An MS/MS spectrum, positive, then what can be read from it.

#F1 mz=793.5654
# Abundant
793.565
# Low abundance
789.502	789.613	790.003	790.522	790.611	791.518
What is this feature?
Ion formula probably C40H82NaO13+. This ion alone may not settle the call. Retention 7.6 min.
